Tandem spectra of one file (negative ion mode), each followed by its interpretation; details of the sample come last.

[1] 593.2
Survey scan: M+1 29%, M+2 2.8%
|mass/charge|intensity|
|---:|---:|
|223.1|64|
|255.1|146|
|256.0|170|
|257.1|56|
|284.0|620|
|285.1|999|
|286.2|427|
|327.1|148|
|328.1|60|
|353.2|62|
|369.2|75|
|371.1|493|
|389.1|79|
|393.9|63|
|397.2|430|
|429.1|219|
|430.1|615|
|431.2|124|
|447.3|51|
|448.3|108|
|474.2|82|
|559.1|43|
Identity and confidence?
C27H29O15-; most likely C27H30O15 as [M-H]-. No structure assigned. Likely class: Flavonoids. A better scan would help confirm this. Estimated probability 0.75. Eluted at 43.3 min. Collision energy 35.
Candidates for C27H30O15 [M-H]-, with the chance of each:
- Veronicastroside, CC1OC(OC2C(Oc3cc(O)c4c(=O)cc(-c5ccc(O)c(O)c5)oc4c3)OC(CO)C(O)C2O)C(O)C(O)C1O, p=0.10
- something else, p=0.90

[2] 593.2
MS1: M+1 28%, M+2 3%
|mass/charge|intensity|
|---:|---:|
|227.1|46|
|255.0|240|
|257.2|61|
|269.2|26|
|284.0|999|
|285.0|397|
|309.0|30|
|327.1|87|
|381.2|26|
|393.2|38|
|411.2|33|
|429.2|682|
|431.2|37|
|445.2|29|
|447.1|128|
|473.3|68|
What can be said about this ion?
C27H29O15-; most likely C27H30O15 as [M-H]-. No structure assigned. Estimated probability 0.81. Eluted at 43.4 min. Collision energy 35.
Candidates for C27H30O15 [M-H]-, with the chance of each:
- Veronicastroside, CC1OC(OC2C(Oc3cc(O)c4c(=O)cc(-c5ccc(O)c(O)c5)oc4c3)OC(CO)C(O)C2O)C(O)C(O)C1O, p=0.11
- something else, p=0.89

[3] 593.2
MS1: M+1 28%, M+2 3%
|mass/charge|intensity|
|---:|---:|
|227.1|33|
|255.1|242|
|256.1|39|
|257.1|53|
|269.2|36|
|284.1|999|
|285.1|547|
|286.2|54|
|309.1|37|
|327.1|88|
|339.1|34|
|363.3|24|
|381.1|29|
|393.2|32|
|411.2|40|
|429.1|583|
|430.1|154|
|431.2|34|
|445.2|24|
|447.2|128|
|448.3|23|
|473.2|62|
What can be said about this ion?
The ion is C27H29O15-. A better scan would help confirm this. Eluted at 43.4 min. Collision energy 35.

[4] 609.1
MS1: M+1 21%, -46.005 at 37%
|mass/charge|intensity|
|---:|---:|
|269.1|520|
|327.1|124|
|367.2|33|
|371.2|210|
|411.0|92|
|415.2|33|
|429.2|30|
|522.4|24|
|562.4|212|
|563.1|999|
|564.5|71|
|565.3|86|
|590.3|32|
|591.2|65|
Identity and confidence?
Tentative composition C27H29O16-. Eluted at 43.8 min. Collision energy 35.

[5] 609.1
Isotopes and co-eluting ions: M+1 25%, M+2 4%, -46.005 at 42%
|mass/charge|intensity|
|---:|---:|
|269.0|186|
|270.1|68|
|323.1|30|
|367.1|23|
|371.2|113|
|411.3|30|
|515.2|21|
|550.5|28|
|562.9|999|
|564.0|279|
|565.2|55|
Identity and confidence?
Tentative composition C27H29O16-. Eluted at 43.9 min. Collision energy 35.

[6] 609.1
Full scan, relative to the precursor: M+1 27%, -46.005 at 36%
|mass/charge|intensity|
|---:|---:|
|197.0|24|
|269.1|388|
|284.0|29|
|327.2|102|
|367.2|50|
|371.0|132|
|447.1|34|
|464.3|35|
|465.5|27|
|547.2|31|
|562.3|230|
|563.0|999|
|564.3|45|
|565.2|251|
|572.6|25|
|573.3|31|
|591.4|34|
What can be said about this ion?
Tentative composition C27H29O16-. Eluted at 44.2 min. Collision energy 35.

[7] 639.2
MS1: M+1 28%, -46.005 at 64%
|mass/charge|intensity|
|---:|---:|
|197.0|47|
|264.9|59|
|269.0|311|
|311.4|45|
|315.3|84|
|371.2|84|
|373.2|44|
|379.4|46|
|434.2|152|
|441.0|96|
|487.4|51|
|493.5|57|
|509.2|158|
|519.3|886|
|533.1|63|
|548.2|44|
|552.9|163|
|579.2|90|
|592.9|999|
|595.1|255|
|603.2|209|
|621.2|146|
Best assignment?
Tentative composition C28H31O17-. Eluted at 44.3 min. Collision energy 35.

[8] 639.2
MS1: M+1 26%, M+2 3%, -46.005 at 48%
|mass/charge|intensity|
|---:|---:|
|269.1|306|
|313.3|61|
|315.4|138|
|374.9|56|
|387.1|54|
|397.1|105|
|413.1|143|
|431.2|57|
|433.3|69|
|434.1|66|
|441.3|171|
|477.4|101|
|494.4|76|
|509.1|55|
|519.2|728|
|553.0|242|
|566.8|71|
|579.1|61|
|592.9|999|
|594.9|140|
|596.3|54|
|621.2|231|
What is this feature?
Tentative composition C28H31O17-. Eluted at 44.4 min. Collision energy 35.

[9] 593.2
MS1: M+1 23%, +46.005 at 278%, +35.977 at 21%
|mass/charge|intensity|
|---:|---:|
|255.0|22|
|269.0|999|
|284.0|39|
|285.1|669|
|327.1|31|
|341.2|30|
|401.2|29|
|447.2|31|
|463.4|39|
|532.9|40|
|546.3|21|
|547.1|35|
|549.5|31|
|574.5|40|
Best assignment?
Tentative composition C27H29O15-. Eluted at 44.5 min. Collision energy 35.

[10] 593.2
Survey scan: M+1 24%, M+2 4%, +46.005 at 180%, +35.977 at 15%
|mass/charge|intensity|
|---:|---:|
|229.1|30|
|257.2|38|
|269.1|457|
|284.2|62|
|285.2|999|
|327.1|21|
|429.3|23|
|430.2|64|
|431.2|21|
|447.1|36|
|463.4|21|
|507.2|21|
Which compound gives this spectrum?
[M-H]- of C27H30O15; a weak lead is Oroxin B, O=c1cc(-c2ccccc2)oc2cc(OC3OC(COC4OC(CO)C(O)C(O)C4O)C(O)C(O)C3O)c(O)c(O)c12 or something close to it. A better scan would help confirm this. Estimated probability 0.53. Eluted at 44.6 min. Collision energy 35.
Candidates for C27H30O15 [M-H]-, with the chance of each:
- Oroxin B, O=c1cc(-c2ccccc2)oc2cc(OC3OC(COC4OC(CO)C(O)C(O)C4O)C(O)C(O)C3O)c(O)c(O)c12, p=0.09
- Apigenin 7-O-glucosylglucoside, O=c1cc(-c2ccc(O)cc2)oc2cc(OC3OC(CO)C(OC4OC(CO)C(O)C(O)C4O)C(O)C3O)cc(O)c12, p=0.04
- something else, p=0.87

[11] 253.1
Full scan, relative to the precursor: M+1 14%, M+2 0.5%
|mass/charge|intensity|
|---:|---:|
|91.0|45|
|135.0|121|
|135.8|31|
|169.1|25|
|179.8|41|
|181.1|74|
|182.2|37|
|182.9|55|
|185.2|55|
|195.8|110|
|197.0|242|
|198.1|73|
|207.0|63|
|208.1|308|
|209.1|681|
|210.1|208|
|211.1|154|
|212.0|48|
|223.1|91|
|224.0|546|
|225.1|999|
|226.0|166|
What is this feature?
Tentative composition C15H9O4-. Eluted at 45.4 min. Collision energy 35.

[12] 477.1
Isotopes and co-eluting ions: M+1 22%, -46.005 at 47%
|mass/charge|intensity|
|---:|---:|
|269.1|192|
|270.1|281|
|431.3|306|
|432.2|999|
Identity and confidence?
Tentative composition C22H21O12-. A better scan would help confirm this. Eluted at 45.9 min. Collision energy 35.

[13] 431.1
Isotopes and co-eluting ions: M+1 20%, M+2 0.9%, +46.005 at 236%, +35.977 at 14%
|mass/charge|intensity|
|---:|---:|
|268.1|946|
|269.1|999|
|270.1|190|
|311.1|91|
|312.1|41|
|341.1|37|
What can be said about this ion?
Tentative composition C21H19O10-. This ion alone may not settle the call. Eluted at 45.9 min. Collision energy 35.

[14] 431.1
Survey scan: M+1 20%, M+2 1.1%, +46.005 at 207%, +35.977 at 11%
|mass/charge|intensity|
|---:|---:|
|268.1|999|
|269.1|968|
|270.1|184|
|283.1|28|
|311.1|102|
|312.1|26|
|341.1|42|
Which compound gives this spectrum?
Tentative composition C21H19O10-. This ion alone may not settle the call. Eluted at 46.0 min. Collision energy 35.

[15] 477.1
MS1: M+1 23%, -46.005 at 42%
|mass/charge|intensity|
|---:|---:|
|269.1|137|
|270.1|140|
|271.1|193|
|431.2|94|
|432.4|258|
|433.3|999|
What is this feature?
Tentative composition C22H21O12-. Eluted at 46.1 min. Collision energy 35.

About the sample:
Listed for the study as a whole: food metagenome, blank sample
MS platform: LTQ-FT (Thermo Fisher Scientific)
Run details: food: Tofu; organism: food metagenome
Project: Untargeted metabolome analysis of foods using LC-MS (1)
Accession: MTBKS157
